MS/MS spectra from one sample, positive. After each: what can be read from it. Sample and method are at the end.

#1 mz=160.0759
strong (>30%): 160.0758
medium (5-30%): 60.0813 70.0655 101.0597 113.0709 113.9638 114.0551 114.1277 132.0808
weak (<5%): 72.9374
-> C10H10NO+; most likely C10H9NO as [M+H]+. No structure assigned. Observed at 0.5 min.

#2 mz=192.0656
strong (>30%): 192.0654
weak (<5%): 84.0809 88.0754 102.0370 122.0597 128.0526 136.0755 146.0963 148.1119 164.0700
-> Ion formula C10H10NO3+; adduct and structure open. This scan alone may not settle the call. Observed at 0.4 min.

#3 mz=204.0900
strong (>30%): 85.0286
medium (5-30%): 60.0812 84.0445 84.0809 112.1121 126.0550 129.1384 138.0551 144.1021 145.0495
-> By mass alone: 112.1121 C7H14N+, 84.0809 C5H10N+, 60.0812 C3H10N+. Observed at 0.4 min.

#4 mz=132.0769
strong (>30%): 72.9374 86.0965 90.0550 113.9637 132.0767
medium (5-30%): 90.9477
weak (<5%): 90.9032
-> Likely Creatine, CN(CC(=O)O)C(=N)N (C4H9N3O2, [M+H]+). Observed at 0.5 min.

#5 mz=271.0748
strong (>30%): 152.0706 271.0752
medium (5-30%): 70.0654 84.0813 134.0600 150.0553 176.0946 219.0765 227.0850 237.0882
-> Best ion formula, uncertain: C11H15N2O4S+. Observed at 0.4 min.
Structure candidates for C11H14N2O4S [M+H]+, most likely first: Cc1ncc(CO)c(C2NC(C(=O)O)CS2)c1O: 0.33 | something else: 0.67

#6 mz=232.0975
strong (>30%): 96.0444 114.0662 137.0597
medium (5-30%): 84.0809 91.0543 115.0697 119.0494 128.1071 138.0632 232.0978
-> Best ion formula, uncertain: C13H14NO3+. Observed at 0.5 min.
Structure candidates for C13H14NO3 [M]+, most likely first: Oc1ccc[n+](CCc2ccc(O)c(O)c2)c1 (in silico): 0.18 | something else: 0.82

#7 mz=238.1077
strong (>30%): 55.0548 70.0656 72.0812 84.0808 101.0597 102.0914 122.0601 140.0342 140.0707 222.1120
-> C12H16NO4+; most likely C12H15NO4 as [M+H]+. No structure assigned. This scan alone may not settle the call. Observed at 0.4 min.
Structure candidates for C12H15NO4 [M+H]+, most likely first: 4-(4-carboxybutylamino)benzoic acid, O=C(O)CCCCNc1ccc(C(=O)O)cc1: 0.14 | something else: 0.86

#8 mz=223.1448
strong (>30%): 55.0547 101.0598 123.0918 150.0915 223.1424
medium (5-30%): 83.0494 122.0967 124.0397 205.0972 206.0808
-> Ranked ion formulas (unconfirmed): C12H19N2O2+, score 0.15. By mass alone: 150.0915 C9H12NO+, 123.0918 C7H11N2+, 101.0598 C5H9O2+. Observed at 0.5 min.

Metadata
Species: Rattus norvegicus
Acquired on: Q Exactive
Extract: 50% MeOH
Setting: site NY
Material: cecum
Method: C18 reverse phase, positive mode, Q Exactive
Dataset: CMI - SEED - Cecum Metabolomics
